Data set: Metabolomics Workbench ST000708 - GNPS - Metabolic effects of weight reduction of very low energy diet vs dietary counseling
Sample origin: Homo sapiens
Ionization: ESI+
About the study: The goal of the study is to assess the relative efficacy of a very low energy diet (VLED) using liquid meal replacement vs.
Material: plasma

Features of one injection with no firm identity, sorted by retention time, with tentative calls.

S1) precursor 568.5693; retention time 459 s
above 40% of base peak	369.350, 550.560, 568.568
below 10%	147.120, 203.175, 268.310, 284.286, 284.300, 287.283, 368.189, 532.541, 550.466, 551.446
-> Composition C36H74NO3+; not identified further.

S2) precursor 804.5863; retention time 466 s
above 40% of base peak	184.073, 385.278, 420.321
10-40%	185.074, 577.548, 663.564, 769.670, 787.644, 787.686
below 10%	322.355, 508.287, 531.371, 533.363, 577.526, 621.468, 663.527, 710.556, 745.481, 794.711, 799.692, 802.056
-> Tentative composition C47H83NO7P+.
Annotated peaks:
- 420.321 = C22H47NO4P+
- 385.278 = C28H35N+•
- 184.073 = C5H15NO4P+

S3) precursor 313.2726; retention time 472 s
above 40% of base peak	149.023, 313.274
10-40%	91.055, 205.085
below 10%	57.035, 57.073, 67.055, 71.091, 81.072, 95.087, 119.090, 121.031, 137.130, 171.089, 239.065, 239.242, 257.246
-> Tentative composition C19H37O3+. May be an in-source fragment.

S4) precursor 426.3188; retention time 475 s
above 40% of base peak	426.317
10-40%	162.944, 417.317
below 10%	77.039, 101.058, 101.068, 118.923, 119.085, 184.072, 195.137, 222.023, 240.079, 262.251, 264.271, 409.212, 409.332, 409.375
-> Low-mass fragments fit 119.085 C9H11+, 77.039 C6H5+.

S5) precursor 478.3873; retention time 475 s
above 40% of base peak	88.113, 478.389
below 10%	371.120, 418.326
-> Tentative composition C29H52NO4+. Likely class: Steroids and steroid derivatives. A better scan would help confirm this.
Annotated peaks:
- 478.389 = C29H52NO4+ precursor
- 88.113 = C5H14N+

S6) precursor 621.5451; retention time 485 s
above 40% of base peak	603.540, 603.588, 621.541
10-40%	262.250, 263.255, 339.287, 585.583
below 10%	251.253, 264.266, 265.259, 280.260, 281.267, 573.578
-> Tentative composition C39H73O5+. Some main peaks are unassigned, so the spectrum may be mixed.

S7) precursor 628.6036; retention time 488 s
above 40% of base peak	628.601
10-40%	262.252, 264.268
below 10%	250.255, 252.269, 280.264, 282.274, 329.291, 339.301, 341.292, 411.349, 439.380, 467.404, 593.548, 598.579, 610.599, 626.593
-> Tentative composition C42H78NO2+. A better scan would help confirm this.
Annotated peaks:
- 628.601 = C42H78NO2+ precursor
- 280.264 = C18H34NO+
- 264.268 = C18H34N+
- 262.252 = C18H32N+
- 252.269 = C17H34N+

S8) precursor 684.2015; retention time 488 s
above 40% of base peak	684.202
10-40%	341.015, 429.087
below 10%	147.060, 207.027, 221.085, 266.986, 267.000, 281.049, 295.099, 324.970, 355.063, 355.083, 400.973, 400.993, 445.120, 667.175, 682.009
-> Likely siloxane background ion.

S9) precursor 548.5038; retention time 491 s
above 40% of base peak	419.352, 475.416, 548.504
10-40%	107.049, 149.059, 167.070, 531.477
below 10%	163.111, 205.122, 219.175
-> Likely Irganox 1076, CCCCCCCCCCCCCCCCCCOC(=O)CCc1cc(C(C)(C)C)c(O)c(C(C)(C)C)c1 or a close isomer (C35H62O3, [M+NH4]+). Likely class: Fatty Acyls.
Candidates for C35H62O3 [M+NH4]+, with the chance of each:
- Irganox 1076, CCCCCCCCCCCCCCCCCCOC(=O)CCc1cc(C(C)(C)C)c(O)c(C(C)(C)C)c1 39%
- octadecyl 3-(2,3-ditert-butyl-4-hydroxyphenyl)propanoate, CCCCCCCCCCCCCCCCCCOC(=O)CCc1ccc(O)c(C(C)(C)C)c1C(C)(C)C 3%
- not listed 58%
Annotated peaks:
- 548.504 = C35H66NO3+ precursor
- 531.477 = C35H63O3+ loss of NH3
- 475.416 = C31H55O3+ loss of C4H11N
- 419.352 = C27H47O3+
- 167.070 = C9H11O3+
- 163.111 = C11H15O+
- 149.059 = C9H9O2+
- 107.049 = C7H7O+

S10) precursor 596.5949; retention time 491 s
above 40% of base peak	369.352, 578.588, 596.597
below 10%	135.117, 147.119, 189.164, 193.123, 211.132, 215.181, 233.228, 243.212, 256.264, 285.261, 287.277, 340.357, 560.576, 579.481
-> Composition C38H78NO3+; not identified further.

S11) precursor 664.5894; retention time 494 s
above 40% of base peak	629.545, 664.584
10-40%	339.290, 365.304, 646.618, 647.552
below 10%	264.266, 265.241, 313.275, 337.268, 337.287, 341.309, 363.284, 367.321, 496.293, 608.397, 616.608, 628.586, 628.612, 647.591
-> Composition C41H78NO5+; not identified further. A better scan would help confirm this.

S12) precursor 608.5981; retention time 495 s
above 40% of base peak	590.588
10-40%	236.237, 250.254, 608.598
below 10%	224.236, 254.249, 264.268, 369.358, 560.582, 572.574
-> A weak lead: Cer 39:1;O2, C39H77NO3, [M+H]+.
Annotated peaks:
- 608.598 = C39H78NO3+ precursor
- 590.588 = C39H76NO2+ loss of H2O
- 572.574 = C39H74NO+ loss of 2 H2O
- 254.249 = C16H32NO+
- 250.254 = C17H32N+
- 236.237 = C16H30N+

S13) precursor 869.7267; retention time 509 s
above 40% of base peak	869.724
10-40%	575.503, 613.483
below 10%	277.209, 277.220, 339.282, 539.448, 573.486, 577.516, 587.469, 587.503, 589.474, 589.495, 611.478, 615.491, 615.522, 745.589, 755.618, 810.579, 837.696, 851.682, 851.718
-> Tentative composition C55H97O7+.
Annotated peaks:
- 869.724 = C55H97O7+ precursor
- 837.696 = C54H93O6+ loss of CH4O
- 755.618 = C48H83O6+
- 615.522 = C36H71O7+
- 613.483 = C39H65O5+
- 587.503 = C38H67O4+
- 587.469 = C37H63O5+
- 577.516 = C37H69O4+
- 575.503 = C37H67O4+
- 539.448 = C36H59O3+

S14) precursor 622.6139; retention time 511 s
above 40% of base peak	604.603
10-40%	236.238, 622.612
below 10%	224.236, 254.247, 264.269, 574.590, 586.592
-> A weak lead: Cer 40:1;O2, C40H79NO3, [M+H]+.
Annotated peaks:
- 622.612 = C40H80NO3+ precursor
- 604.603 = C40H78NO2+ loss of H2O
- 586.592 = C40H76NO+ loss of 2 H2O
- 264.269 = C18H34N+
- 254.247 = C16H32NO+
- 236.238 = C16H30N+

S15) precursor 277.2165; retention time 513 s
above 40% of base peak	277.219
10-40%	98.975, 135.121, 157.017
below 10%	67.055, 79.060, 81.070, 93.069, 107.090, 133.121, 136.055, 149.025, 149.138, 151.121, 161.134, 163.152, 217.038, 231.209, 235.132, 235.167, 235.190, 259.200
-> Precursor loses CH2O2 to 231.209. Low-mass fragments fit 81.070 C6H9+, 67.055 C5H7+.
